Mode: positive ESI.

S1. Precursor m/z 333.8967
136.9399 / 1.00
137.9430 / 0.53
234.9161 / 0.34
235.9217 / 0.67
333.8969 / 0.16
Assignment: Reads as inorganic or metal-containing ion. RT = 27 s

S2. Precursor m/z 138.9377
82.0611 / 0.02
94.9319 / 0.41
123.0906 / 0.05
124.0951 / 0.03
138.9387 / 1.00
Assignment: Ion formula probably C4HClNaS+. RT = 30 s

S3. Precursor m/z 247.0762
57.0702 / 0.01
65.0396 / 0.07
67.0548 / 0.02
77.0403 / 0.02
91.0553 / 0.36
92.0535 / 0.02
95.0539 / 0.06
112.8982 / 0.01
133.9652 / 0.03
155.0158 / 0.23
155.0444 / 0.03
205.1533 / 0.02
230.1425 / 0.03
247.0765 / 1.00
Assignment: Small ions: 91.0553 C7H7+, 67.0548 C5H7+, 65.0396 C5H5+. Commonly read as 91.0553 (benzyl or tropylium), though other structures fit. RT = 35 s

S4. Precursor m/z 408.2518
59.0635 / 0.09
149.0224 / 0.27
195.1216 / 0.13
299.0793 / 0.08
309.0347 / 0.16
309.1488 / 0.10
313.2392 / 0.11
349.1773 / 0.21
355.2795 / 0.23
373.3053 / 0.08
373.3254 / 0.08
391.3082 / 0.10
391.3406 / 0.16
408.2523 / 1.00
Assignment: Precursor loses C3H9N to 349.1773. RT = 53 s

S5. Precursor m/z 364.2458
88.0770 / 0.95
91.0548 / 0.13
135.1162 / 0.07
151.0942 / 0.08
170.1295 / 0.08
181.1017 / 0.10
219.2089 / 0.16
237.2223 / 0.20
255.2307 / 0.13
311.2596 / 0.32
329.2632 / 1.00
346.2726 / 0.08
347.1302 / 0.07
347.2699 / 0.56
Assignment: Small ions: 91.0548 C7H7+, 88.0770 C4H10NO+. RT = 56 s

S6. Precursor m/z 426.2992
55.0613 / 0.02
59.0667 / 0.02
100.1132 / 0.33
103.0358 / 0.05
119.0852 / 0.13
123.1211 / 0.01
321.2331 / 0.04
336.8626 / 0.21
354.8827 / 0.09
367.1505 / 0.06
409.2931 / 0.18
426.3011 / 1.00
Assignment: Ion formula probably C27H40NO3+. A better scan would help confirm this. RT = 73 s

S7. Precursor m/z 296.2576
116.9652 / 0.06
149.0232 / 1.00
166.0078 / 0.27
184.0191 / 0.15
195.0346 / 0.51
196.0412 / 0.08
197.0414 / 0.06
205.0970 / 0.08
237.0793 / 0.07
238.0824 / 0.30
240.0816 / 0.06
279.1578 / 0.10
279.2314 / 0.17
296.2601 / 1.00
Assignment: Ion formula probably C18H34NO2+. This spectrum alone may not be enough to confirm it. Much of the strong signal is not assigned to this ion. RT = 91 s

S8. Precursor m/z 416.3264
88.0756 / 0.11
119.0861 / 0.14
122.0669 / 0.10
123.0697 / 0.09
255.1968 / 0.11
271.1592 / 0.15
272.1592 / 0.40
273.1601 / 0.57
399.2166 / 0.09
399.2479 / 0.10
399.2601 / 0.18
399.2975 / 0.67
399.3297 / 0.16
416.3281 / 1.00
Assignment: Small ions: 119.0861 C9H11+, 88.0756 C4H10NO+. RT = 97 s

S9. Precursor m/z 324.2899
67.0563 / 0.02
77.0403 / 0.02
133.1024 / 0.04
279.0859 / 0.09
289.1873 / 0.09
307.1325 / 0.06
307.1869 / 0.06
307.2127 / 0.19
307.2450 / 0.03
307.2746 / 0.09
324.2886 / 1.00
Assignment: Ion formula probably C20H38NO2+. RT = 136 s

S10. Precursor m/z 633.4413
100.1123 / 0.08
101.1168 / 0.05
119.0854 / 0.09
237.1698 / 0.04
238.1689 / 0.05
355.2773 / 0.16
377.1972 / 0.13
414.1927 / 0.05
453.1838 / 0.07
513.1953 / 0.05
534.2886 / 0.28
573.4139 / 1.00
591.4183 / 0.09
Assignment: Small ions: 119.0854 C9H11+, 100.1123 C6H14N+. RT = 141 s

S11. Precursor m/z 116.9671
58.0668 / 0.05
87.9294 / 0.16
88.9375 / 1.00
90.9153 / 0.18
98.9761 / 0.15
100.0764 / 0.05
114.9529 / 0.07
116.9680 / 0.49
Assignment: Reads as inorganic or metal-containing ion. RT = 149 s

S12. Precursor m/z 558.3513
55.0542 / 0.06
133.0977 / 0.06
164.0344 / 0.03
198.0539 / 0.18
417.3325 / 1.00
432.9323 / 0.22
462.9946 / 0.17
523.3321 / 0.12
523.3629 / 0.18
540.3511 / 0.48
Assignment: Composition C29H53NO7P+; not identified further. A better scan would help confirm this. RT = 163 s

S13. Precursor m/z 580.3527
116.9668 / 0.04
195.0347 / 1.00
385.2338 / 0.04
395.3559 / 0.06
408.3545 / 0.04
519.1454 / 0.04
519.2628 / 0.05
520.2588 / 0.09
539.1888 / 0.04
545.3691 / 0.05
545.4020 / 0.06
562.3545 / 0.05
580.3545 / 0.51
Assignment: Formula candidates: C28H56NO7P2+ (50% of fragment height). RT = 194 s

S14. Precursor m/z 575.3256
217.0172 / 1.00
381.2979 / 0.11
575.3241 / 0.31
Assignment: Formula candidates: C29H51O9S+ (100% of fragment height). RT = 219 s

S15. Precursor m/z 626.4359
159.0793 / 0.09
201.0897 / 0.07
209.0207 / 0.01
219.1019 / 0.15 = C13H15O3+
219.1806 / 0.04
275.1656 / 0.10 = C17H23O3+
331.2241 / 0.10
385.1636 / 0.27 = C22H25O6+
441.2251 / 0.13 = C26H33O6+ (C12H27N lost)
497.3082 / 0.05
528.3917 / 0.03
539.2878 / 0.02
564.2495 / 0.04
626.4398 / 1.00 = precursor
Assignment: C38H60NO6+; most likely C38H56O6 as [M+NH4]+. No structure assigned. A better scan would help confirm this. RT = 261 s.
Possible structures for C38H56O6 [M+NH4]+ (probability): 0.39 CC(C)(C)c1cc(CCC(=O)OCC=CCOC(=O)CCc2cc(C(C)(C)C)c(O)c(C(C)(C)C)c2)cc(C(C)(C)C)c1O | 0.61 other

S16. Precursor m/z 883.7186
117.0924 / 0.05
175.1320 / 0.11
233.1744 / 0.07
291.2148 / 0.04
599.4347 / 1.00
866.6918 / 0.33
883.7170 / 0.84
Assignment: Precursor loses NH3 to 866.6918. Small ions: 117.0924 C6H13O2+. RT = 269 s

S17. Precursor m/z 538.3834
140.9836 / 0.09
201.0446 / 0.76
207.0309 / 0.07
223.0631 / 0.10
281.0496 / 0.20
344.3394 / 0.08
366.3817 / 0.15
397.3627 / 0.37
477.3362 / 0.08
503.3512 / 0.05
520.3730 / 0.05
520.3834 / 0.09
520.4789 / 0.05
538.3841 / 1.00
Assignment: Ion formula probably C27H57NO7P+. A better scan would help confirm this. RT = 274 s

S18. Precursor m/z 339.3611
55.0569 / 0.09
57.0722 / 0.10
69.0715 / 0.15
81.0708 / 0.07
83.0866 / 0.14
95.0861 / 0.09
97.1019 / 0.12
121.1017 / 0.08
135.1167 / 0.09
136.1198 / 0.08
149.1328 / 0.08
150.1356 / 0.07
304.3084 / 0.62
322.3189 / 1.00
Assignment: Small ions: 135.1167 C10H15+, 121.1017 C9H13+, 97.1019 C7H13+, 95.0861 C7H11+, 83.0866 C6H11+, 81.0708 C6H9+. RT = 278 s

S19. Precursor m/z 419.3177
57.0721 / 0.07
71.0884 / 0.14
85.1019 / 0.08 = C6H13+
127.1477 / 0.10 = C9H19+
149.0230 / 1.00 = C8H5O3+
167.0355 / 0.03
275.1645 / 0.22 = C17H23O3+ (C9H20O lost)
293.1746 / 0.05 = C17H25O4+ (C9H18 lost)
314.9911 / 0.05
402.3543 / 0.04
419.3148 / 0.57 = precursor
Assignment: Likely Diisononyl phthalate, CC(C)CCCCCCOC(=O)c1ccccc1C(=O)OCCCCCCC(C)C or a close isomer (C26H42O4, [M+H]+). Class: Benzene and substituted derivatives. RT = 304 s.
Possible structures for C26H42O4 [M+H]+ (probability): 0.76 Diisononyl phthalate, CC(C)CCCCCCOC(=O)c1ccccc1C(=O)OCCCCCCC(C)C | 0.08 Bis(3,5,5-trimethylhexyl) phthalate, CC(CCOC(=O)c1ccccc1C(=O)OCCC(C)CC(C)(C)C)CC(C)(C)C | 0.16 other

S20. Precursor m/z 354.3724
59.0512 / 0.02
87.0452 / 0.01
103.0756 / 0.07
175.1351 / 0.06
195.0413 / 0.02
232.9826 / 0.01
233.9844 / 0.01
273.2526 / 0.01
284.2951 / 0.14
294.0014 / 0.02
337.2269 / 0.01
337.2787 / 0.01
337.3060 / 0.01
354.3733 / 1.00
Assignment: C23H48NO+; most likely C23H47NO as [M+H]+. No structure assigned. RT = 309 s

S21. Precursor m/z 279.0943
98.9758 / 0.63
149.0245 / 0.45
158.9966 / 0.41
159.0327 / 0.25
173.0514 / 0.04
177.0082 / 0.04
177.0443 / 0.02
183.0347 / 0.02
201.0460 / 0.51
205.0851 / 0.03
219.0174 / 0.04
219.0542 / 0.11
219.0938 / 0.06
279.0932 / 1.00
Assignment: Composition C18H16OP+; not identified further. Much of the strong signal is not assigned to this ion. RT = 321 s

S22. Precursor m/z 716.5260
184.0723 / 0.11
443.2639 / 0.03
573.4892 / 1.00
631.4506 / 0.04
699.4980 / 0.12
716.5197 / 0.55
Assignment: Precursor loses NH3 to 699.4980. Formula candidates: C39H75NO8P+ (80% of fragment height). RT = 325 s

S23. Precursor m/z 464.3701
313.2751 / 1.00 = C19H37O3+ (C9H13NO lost)
429.3753 / 0.10
447.3478 / 0.21 = C28H47O4+ (NH3 lost)
Assignment: Ion formula probably C28H50NO4+. RT = 340 s

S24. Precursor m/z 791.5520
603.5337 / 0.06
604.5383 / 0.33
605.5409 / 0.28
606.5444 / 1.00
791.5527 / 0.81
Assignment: Ion formula probably C44H81NaO8P+. Another ion of the same compound would help confirm this. RT = 352 s

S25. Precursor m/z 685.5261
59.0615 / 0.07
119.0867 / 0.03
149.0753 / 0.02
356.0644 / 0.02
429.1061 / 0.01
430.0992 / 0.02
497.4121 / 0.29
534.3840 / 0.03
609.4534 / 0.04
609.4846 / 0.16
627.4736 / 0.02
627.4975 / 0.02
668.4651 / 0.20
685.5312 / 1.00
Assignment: Small ions: 119.0867 C9H11+, 59.0615 C2H7N2+. RT = 354 s

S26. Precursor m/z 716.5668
184.0744 / 0.12 = C9H12O4+•
236.2370 / 0.08 = C16H30N+
264.2688 / 0.24 = C18H34N+
506.4938 / 0.07 = C33H64NO2+
518.4937 / 0.46 = C34H64NO2+ (C6H14O7 lost)
520.5082 / 0.05 = C34H66NO2+ (C6H12O7 lost)
536.5049 / 0.46 = C34H66NO3+ (C6H12O6 lost)
573.4899 / 0.10 = C37H65O4+ (C3H13NO5 lost)
574.4952 / 0.12 = C37H66O4+•
575.4962 / 1.00
601.5182 / 0.10 = C39H69O4+ (CH9NO5 lost)
698.5598 / 0.96 = C40H76NO8+ (H2O lost)
705.6019 / 0.03
Assignment: Composition C40H78NO9+; not identified further. Class: Sphingolipids. RT = 361 s

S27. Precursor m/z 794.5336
184.0730 / 0.61
207.9986 / 0.12 = C3H8NNaO6P+
339.2887 / 0.16
369.3533 / 0.12 = C27H45+
370.3610 / 0.06
577.5206 / 0.06
587.5443 / 0.10 = C39H71O3+
604.5347 / 0.05
651.5317 / 1.00
653.5502 / 0.73
707.5383 / 0.27
777.5430 / 0.19
792.0078 / 0.05
792.0294 / 0.05
Assignment: Likely the lipid PS O-36:3 (C42H78NO9P, [M+Na]+). Another ion of the same compound would help confirm this. RT = 368 s

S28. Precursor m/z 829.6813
184.0722 / 0.25 = C9H12O4+•
600.4896 / 0.01
627.5164 / 0.01
630.5527 / 0.02
644.5744 / 0.02 = C38H79NO4P+ (C9H15NO3 lost)
649.6279 / 0.02
724.5706 / 0.02
730.5257 / 0.01
742.5427 / 0.01
797.5394 / 0.02
811.6556 / 0.04
811.6979 / 0.03
812.5247 / 0.02
829.6805 / 1.00 = precursor
Assignment: Ion formula probably C47H94N2O7P+. RT = 369 s

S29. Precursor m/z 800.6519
184.0748 / 0.26
264.2682 / 0.16 = C18H34N+
339.2883 / 0.35 = C21H39O3+
367.3282 / 0.05
549.4913 / 0.08 = C35H65O4+
590.5927 / 0.05
601.5189 / 0.57
602.5816 / 0.26
604.6088 / 0.09
620.5952 / 0.44 = C40H78NO3+ (C6H13O4P lost)
659.5629 / 0.05
742.5482 / 0.58
782.6561 / 1.00
800.6586 / 0.53 = precursor
Assignment: Ion formula probably C46H91NO7P+. This spectrum alone may not be enough to confirm it. RT = 399 s

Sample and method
Sample origin: Mus musculus
Treatment: high-fat diet (54% kcal lard)
Genotype: wild type
Strain: BTBR
Time: 36 weeks of age
Material: sciatic nerve
Method: QTOF positive mode
Data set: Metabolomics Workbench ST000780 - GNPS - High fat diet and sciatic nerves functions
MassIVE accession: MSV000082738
